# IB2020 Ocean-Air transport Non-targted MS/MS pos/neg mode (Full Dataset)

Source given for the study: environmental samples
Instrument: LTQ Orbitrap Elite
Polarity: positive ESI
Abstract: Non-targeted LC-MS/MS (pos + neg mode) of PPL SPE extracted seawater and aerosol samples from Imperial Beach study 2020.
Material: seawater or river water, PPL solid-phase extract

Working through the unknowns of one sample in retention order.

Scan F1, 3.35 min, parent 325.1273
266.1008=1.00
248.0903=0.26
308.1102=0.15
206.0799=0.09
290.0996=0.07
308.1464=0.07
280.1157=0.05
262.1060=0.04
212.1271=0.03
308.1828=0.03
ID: Tentative composition C16H21O7+. The call may need more than this one scan. Much of the strong signal is not assigned to this ion.

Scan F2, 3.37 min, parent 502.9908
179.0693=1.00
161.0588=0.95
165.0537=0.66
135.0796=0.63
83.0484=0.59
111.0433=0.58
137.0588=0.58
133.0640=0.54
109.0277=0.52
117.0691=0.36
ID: Fragments with one fitting formula: 135.0796 C9H11O+, 117.0691 C9H9+, 111.0433 C6H7O2+, 109.0277 C6H5O2+, 83.0484 C5H7O+.

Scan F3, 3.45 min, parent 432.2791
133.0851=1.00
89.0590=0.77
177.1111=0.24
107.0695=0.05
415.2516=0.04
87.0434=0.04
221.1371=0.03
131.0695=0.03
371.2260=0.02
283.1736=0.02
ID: [M+NH4]+ of C18H38O10, probably Nonaethylene glycol, OCCOCCOCCOCCOCCOCCOCCOCCOCCO. Likely class: Organooxygen compounds.
Candidates for C18H38O10 [M+NH4]+, with the chance of each: Nonaethylene glycol, OCCOCCOCCOCCOCCOCCOCCOCCOCCO, p=88%; none of these, p=12%

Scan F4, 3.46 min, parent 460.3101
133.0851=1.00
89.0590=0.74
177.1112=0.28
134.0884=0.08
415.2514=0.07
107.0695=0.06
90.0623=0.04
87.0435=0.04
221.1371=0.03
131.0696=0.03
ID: Main product ions: 133.0851 C6H13O3+, 89.0590 C4H9O2+. Tentatively PEG-10EO, CCOCCOCCOCCOCCOCCOCCOCCOCCOCCO (C20H42O10, [M+NH4]+).
Candidates for C20H42O10 [M+NH4]+, with the chance of each: PEG-10EO, CCOCCOCCOCCOCCOCCOCCOCCOCCOCCO, p=55%; none of these, p=45%

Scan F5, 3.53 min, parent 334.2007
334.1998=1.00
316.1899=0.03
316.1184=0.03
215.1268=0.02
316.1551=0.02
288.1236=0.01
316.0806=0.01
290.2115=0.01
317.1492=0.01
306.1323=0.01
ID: Neutral losses: H2O to 316.1899. Fragments: 316.1899 C19H26NO3+, 215.1268 C11H19O4+. Tentatively Drotebanol, COc1ccc2c(c1OC)C13CCN(C)C(C2)C1(O)CCC(O)C3 (C19H27NO4, [M+H]+).

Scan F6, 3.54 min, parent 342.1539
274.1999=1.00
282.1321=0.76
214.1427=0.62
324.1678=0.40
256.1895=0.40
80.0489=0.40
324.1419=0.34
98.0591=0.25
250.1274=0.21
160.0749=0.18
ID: Neutral losses: H2O to 324.1419, C2H4O2 to 282.1321. Main product ions: 324.1419 C16H22NO6+, 282.1321 C14H20NO5+, 214.1427 C11H20NO3+, 80.0489 C5H6N+. Composition C16H24NO7+; not identified further.

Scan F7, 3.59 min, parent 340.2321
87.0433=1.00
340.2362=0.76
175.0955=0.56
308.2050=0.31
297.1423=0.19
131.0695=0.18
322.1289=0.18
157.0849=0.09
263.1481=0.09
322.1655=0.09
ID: Neutral losses: CH4O to 308.2050. Fragments with one fitting formula: 131.0695 C6H11O3+, 87.0433 C4H7O2+. Tentative formulas, best first: C15H34NO7+ (59% of fragment height).

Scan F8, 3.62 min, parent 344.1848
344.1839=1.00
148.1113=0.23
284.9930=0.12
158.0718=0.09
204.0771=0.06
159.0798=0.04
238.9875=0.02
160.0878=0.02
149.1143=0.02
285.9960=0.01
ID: Fragments with one fitting formula: 148.1113 C10H14N+.

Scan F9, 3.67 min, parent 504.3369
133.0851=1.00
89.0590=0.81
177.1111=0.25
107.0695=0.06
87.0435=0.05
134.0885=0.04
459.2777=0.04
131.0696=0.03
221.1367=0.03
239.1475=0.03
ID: Fragments: 177.1111 C8H17O4+, 133.0851 C6H13O3+, 89.0590 C4H9O2+. Tentatively CCOCCOCCOCCOCCOCCOCCOCCOCCOCCOCCO (C22H46O11, [M+NH4]+).
Candidates for C22H46O11 [M+NH4]+, with the chance of each: CCOCCOCCOCCOCCOCCOCCOCCOCCOCCOCCO, p=64%; OCCOCCOCCOCCOCCCCOCCOCCOCCOCCOCCO, p=3%; none of these, p=33%

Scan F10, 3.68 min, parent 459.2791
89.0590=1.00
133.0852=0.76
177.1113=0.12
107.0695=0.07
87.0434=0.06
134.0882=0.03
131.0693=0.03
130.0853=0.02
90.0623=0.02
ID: Peaks explained: 177.1113 C8H17O4+, 133.0852 C6H13O3+, 89.0590 C4H9O2+. [M+H]+ of C20H42O11, probably decaethylene glycol, OCCOCCOCCOCCOCCOCCOCCOCCOCCOCCO. Likely class: Organooxygen compounds.
Candidates for C20H42O11 [M+H]+, with the chance of each: decaethylene glycol, OCCOCCOCCOCCOCCOCCOCCOCCOCCOCCO, p=72%; none of these, p=28%

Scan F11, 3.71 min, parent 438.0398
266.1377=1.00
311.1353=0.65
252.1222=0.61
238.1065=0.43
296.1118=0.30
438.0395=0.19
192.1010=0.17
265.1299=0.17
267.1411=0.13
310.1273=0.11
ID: Unknown.

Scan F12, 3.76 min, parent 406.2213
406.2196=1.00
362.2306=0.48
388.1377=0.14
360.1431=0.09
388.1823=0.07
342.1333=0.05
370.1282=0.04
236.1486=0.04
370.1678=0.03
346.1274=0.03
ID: Probably not a sample metabolite as such: calcium adduct ion, CaC16H36N3O6+.

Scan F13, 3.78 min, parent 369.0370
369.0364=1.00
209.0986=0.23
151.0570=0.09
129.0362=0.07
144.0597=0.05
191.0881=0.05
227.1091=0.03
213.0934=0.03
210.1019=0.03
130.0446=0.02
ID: Tentative formulas, best first: C16H18O4PS2+ (82% of fragment height).

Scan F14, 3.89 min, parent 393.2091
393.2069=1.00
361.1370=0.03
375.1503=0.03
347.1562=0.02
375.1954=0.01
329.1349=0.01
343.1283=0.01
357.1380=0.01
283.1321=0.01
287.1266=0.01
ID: Probably not a sample metabolite as such: calcium adduct ion, CaC16H37N2O4S+.

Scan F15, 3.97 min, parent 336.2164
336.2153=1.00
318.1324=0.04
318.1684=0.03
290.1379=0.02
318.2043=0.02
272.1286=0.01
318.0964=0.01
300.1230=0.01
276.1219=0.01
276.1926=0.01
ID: Probably not a sample metabolite as such: calcium adduct ion, CaC13H34N3O4+.
